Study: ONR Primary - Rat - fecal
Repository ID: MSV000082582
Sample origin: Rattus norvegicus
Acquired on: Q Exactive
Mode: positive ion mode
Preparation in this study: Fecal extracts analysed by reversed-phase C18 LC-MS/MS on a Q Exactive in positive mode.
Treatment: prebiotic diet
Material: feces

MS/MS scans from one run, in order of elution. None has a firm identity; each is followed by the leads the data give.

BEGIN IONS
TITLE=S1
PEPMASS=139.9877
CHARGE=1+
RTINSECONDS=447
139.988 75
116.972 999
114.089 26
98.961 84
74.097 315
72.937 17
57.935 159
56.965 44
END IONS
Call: Likely inorganic or metal-containing ion. A better scan would help confirm this.

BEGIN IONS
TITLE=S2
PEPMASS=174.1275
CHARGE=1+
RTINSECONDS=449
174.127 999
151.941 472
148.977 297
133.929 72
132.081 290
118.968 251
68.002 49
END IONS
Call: Best ion formula, uncertain: C12H16N+. A better scan would help confirm this.

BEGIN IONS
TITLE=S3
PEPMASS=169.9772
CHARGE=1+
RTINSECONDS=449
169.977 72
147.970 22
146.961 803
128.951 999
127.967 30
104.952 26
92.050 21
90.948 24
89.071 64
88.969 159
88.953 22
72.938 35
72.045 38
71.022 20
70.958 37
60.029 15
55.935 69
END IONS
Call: Likely inorganic or metal-containing ion.

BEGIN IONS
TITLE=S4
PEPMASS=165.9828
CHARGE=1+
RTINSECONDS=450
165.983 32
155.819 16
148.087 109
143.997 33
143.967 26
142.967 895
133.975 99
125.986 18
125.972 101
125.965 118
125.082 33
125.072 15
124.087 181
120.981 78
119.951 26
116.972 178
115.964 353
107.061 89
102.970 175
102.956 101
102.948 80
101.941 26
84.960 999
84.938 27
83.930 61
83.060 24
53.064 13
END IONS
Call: Likely inorganic or metal-containing ion.

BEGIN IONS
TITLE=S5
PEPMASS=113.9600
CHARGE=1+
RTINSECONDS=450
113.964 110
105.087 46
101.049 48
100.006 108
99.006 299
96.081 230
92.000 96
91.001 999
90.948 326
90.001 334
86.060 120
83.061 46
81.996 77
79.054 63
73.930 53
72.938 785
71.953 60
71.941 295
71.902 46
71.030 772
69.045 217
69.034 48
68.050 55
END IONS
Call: Likely inorganic or metal-containing ion. A better scan would help confirm this.

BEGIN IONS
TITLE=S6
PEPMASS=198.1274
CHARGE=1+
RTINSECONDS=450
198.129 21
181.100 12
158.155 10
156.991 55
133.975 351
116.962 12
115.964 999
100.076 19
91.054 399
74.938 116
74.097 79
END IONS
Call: Ion formula C14H16N+; adduct and structure open. Much of the strong signal is not assigned to this ion.

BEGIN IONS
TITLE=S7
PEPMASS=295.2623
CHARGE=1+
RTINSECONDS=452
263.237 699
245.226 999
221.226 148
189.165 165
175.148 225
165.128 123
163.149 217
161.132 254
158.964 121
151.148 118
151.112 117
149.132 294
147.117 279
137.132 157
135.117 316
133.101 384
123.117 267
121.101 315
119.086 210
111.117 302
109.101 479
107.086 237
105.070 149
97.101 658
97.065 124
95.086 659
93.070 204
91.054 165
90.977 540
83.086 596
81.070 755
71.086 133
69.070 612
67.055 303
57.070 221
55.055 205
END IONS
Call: A weak lead: FA 18:1;O methyl ester, C19H36O3, [M+H-H2O]+.
Peak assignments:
263.237: C18H31O+ (CH4O lost)
245.226: C18H29+ (CH6O2 lost)
221.226: C16H29+ (C3H6O2 lost)
165.128: C11H17O+ (C8H18O lost)
163.149: C12H19+ (C7H16O2 lost)
161.132: C12H17+ (C7H18O2 lost)
151.148: C11H19+ (C8H16O2 lost)
151.112: C10H15O+ (C9H20O lost)
149.132: C11H17+ (C8H18O2 lost)
147.117: C11H15+ (C8H20O2 lost)
137.132: C10H17+ (C9H18O2 lost)
135.117: C10H15+ (C9H20O2 lost)
133.101: C10H13+ (C9H22O2 lost)
123.117: C9H15+ (C10H20O2 lost)
121.101: C9H13+ (C10H22O2 lost)
119.086: C9H11+ (C10H24O2 lost)
111.117: C8H15+ (C11H20O2 lost)
109.101: C8H13+ (C11H22O2 lost)
107.086: C8H11+ (C11H24O2 lost)
105.070: C8H9+ (C11H26O2 lost)
97.101: C7H13+ (C12H22O2 lost)
97.065: C6H9O+ (C13H26O lost)
95.086: C7H11+
93.070: C7H9+
91.054: C7H7+
83.086: C6H11+
81.070: C6H9+
71.086: C5H11+
69.070: C5H9+
67.055: C5H7+
57.070: C4H9+
55.055: C4H7+

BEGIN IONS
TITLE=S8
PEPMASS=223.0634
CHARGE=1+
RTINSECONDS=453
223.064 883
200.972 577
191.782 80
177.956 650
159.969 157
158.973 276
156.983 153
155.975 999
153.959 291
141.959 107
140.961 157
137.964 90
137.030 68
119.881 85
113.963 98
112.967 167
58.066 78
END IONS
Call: Likely inorganic or metal-containing ion. A better scan would help confirm this.

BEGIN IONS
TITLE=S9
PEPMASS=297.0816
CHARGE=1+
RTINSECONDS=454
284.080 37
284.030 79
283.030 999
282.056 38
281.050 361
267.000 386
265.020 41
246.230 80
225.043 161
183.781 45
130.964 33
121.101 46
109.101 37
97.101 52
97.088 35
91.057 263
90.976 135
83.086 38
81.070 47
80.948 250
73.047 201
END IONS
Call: Probably not a sample metabolite as such: iron adduct ion, FeC10H25O4S+.

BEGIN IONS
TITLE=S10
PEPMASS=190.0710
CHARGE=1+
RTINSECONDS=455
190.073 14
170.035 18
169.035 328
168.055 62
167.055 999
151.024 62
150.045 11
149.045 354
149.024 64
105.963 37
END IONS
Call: Likely siloxane background ion.

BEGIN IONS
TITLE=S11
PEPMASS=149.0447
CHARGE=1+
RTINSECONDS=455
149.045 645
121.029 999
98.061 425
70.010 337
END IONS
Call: Best ion formula, uncertain: C5H9O5+.

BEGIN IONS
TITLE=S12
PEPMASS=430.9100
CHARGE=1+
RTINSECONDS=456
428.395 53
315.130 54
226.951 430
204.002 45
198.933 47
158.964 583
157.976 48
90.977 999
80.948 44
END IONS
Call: Likely inorganic or metal-containing ion.

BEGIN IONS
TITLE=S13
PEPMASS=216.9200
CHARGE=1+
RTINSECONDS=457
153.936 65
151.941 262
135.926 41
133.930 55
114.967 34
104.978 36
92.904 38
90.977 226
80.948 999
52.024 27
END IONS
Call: Likely inorganic or metal-containing ion.

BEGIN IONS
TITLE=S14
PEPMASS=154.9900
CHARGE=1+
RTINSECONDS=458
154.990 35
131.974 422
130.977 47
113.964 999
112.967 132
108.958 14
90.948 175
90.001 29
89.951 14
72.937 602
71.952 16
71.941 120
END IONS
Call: Likely inorganic or metal-containing ion.

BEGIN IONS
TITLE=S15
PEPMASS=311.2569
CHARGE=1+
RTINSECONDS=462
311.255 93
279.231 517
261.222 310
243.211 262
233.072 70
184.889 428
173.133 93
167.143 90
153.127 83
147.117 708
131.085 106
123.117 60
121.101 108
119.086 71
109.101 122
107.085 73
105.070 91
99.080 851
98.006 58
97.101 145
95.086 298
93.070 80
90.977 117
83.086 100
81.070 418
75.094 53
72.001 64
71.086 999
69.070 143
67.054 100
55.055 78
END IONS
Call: A weak lead: FA 18:2;O methyl ester, C19H34O3, [M+H]+.
Peak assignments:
311.255: C19H35O3+ precursor
279.231: C18H31O2+ (CH4O lost)
261.222: C18H29O+ (CH6O2 lost)
243.211: C18H27+ (CH8O3 lost)
167.143: C11H19O+ (C8H16O2 lost)
153.127: C10H17O+ (C9H18O2 lost)
147.117: C11H15+ (C8H20O3 lost)
131.085: C10H11+ (C9H24O3 lost)
123.117: C9H15+ (C10H20O3 lost)
121.101: C9H13+ (C10H22O3 lost)
119.086: C9H11+ (C10H24O3 lost)
109.101: C8H13+
107.085: C8H11+
105.070: C8H9+
99.080: C6H11O+
97.101: C7H13+
95.086: C7H11+
93.070: C7H9+
83.086: C6H11+
81.070: C6H9+
71.086: C5H11+
69.070: C5H9+
67.054: C5H7+
55.055: C4H7+

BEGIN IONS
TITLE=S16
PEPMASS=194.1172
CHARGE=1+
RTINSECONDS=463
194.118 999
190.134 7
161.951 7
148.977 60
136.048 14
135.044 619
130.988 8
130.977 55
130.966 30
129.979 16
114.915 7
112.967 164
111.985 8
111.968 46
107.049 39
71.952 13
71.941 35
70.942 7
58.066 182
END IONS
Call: C11H16NO2+; most likely C11H16NO2 as [M]+. No structure assigned.
Peak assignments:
194.118: C11H16NO2+ precursor
135.044: C8H7O2+ (C3H9N lost)
107.049: C7H7O+ (C4H9NO lost)
58.066: C3H8N+ (C8H8O2 lost)
Ranked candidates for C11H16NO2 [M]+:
(4-carboxyphenyl)methyl-trimethylazanium, C[N+](C)(C)Cc1ccc(C(=O)O)cc1, p=0.53
something else, p=0.47
